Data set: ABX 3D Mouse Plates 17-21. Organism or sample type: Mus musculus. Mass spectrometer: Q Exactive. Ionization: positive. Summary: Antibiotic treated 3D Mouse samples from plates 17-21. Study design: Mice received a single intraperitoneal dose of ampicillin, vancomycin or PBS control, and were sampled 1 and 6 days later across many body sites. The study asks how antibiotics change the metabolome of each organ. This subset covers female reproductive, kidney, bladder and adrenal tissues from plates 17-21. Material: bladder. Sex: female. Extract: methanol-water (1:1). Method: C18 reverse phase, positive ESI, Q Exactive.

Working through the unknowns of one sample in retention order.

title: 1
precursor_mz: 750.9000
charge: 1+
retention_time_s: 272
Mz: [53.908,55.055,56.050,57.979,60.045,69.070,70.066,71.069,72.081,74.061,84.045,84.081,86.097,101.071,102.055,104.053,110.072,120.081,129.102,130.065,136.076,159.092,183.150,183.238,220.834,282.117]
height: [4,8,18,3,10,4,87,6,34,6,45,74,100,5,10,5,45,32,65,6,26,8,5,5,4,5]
Unassigned.

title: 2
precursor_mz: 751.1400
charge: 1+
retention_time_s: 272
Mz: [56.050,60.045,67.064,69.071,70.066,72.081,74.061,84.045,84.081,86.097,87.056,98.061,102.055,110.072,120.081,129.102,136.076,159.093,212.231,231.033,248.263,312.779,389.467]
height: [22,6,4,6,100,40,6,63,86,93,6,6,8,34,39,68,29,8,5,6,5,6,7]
Tentative formulas, best first: C19H36N4O25P+ (90% of fragment height).

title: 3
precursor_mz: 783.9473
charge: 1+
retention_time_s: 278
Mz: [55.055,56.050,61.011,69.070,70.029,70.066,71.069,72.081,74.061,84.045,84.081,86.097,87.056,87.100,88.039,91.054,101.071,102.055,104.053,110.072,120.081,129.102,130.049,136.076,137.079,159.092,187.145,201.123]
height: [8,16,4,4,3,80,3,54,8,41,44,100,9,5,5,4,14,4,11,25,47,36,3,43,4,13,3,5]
No confident match or formula.

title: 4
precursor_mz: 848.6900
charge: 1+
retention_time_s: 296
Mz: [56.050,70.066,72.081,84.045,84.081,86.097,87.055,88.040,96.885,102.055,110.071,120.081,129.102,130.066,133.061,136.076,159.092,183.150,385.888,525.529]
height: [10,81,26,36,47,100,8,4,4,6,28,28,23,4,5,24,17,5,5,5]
Unknown.

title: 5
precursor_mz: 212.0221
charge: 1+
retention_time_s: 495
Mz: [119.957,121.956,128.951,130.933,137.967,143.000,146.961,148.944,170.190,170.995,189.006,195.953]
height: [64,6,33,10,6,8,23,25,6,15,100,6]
Likely inorganic or metal-containing ion. Estimated probability 0.80.

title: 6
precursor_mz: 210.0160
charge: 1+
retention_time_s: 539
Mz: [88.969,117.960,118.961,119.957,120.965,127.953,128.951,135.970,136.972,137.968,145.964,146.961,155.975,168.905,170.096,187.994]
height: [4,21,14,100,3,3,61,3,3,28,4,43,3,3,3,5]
Likely inorganic or metal-containing ion. Estimated probability 0.80.

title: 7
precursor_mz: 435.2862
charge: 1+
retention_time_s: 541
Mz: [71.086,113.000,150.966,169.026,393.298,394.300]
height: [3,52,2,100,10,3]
Tentative formulas, best first: C22H44O6P+ (66% of fragment height).

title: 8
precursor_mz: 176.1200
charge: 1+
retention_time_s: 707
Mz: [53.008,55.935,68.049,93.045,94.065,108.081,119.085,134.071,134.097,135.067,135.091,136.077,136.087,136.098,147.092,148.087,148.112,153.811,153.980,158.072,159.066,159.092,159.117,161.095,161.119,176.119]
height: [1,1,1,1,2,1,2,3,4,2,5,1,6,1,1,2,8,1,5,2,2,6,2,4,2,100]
No annotation.
